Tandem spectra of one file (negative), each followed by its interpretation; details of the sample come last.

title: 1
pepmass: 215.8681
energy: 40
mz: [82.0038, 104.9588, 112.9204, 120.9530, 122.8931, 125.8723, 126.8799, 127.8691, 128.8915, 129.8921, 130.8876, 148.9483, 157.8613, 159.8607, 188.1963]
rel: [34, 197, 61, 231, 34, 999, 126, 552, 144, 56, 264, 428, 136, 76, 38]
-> Reads as inorganic or metal-containing ion. (p = 0.80). tR 466 s.

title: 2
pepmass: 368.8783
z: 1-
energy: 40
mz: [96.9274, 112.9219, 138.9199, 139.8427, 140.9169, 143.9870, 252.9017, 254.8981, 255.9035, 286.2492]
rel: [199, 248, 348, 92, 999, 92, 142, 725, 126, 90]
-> Reads as inorganic or metal-containing ion. (p = 0.80). tR 466 s.

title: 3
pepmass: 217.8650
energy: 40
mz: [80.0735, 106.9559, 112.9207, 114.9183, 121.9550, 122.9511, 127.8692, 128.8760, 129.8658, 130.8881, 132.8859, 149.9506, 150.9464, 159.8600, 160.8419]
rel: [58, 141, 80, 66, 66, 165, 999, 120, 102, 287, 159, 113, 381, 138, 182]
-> Reads as inorganic or metal-containing ion. (p = 0.80). tR 466 s.

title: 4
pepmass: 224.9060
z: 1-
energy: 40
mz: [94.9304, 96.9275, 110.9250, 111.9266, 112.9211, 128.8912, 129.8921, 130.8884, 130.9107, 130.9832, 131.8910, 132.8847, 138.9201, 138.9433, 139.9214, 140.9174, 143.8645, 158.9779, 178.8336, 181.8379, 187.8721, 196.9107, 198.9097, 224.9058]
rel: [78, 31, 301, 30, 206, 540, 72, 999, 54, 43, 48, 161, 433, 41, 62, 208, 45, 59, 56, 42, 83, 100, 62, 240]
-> Reads as inorganic or metal-containing ion. (p = 0.80) The spectrum may be mixed. tR 466 s.

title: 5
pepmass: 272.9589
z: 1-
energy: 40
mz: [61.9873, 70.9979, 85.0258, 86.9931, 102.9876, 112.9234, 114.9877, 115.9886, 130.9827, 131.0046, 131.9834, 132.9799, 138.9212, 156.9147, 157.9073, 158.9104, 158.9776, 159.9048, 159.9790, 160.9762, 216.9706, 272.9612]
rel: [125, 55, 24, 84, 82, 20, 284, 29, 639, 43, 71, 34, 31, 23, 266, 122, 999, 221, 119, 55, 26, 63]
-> Reads as inorganic or metal-containing ion. (p = 0.80). tR 466 s.

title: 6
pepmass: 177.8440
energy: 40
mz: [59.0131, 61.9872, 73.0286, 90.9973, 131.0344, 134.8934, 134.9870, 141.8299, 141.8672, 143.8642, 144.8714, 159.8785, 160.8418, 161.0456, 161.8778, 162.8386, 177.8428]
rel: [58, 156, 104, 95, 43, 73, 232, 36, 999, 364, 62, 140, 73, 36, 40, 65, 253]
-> Reads as inorganic or metal-containing ion. (p = 0.80). tR 466 s.

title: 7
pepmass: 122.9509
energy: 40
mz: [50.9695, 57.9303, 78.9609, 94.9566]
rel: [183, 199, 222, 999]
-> Reads as inorganic or metal-containing ion. (p = 0.65). tR 466 s.

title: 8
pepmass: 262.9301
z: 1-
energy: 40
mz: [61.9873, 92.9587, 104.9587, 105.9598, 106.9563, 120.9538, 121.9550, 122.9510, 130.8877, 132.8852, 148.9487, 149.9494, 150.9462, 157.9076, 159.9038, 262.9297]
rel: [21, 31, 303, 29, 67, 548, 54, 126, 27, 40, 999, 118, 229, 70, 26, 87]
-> Reads as inorganic or metal-containing ion. (p = 0.80). tR 467 s.

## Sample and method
Species: Homo sapiens
Mass spectrometer: Thermo Orbitrap Exploris 120
Material: whole blood
Method: negative ion mode, C18
This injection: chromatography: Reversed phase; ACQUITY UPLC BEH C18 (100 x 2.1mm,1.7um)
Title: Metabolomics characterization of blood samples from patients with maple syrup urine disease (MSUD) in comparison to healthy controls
